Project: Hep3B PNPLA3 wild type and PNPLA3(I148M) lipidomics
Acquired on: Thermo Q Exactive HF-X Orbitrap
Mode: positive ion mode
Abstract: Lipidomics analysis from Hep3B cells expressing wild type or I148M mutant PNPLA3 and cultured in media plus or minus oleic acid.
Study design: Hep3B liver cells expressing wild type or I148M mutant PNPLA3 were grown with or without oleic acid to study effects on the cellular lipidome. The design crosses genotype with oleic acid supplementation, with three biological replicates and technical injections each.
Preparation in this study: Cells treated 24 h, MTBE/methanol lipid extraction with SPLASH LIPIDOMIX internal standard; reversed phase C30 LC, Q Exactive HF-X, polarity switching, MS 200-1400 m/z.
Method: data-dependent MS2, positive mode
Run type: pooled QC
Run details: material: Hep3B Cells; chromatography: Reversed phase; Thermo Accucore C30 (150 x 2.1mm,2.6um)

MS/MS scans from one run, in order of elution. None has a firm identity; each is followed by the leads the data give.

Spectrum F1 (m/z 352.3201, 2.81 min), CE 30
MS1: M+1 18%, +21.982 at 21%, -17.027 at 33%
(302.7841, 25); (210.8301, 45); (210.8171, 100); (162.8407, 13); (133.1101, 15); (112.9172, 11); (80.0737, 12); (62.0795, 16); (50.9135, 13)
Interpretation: Composition C22H42NO2+; not identified further. This scan alone may not settle the call. Some main peaks are unassigned, so the spectrum may be mixed.

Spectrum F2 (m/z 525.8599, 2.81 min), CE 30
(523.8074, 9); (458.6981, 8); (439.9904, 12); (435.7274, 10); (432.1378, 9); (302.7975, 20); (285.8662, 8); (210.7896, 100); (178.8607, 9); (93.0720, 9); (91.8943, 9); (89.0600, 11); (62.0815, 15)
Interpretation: Likely inorganic or metal-containing ion. Confidence 0.65.

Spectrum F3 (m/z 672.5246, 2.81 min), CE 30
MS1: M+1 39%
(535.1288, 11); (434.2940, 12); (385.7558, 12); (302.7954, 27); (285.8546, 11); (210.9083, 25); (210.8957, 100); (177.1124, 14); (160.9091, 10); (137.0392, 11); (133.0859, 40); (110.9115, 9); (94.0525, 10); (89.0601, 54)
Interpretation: Tentative composition C34H74NO11+. Some main peaks are unassigned, so the spectrum may be mixed.

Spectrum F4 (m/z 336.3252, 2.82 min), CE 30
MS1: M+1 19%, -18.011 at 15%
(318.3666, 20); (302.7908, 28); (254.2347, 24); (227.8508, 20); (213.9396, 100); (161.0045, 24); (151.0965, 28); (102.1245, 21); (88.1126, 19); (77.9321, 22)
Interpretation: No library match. No formula scored well.

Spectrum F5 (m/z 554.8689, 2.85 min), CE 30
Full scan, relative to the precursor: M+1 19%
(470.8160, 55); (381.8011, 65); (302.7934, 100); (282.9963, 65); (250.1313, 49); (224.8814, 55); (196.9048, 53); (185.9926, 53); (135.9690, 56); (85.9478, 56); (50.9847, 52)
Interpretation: Likely inorganic or metal-containing ion. Confidence 0.65.

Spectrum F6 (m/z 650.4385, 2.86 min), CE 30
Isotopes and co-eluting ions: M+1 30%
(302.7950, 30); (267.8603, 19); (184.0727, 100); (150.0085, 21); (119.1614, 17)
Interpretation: Likely the lipid PC 25:1;O (C33H64NO9P, [M+H]+). Confidence 0.72.
Assigned peaks: 184.0727: C5H15NO4P+

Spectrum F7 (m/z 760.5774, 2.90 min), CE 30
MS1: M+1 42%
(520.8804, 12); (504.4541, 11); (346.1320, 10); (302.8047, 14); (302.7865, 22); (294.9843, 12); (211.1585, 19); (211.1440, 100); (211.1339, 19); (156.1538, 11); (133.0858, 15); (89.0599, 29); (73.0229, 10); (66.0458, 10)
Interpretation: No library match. No formula scored well.

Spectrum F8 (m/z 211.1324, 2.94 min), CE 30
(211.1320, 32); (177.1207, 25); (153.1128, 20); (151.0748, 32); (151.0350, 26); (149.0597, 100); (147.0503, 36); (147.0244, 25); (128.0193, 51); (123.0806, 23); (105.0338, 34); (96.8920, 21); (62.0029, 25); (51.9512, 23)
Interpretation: Tentative composition C12H19O3+. This spectrum alone may not be enough to confirm it. Some main peaks are unassigned, so the spectrum may be mixed. The spectrum may be mixed.
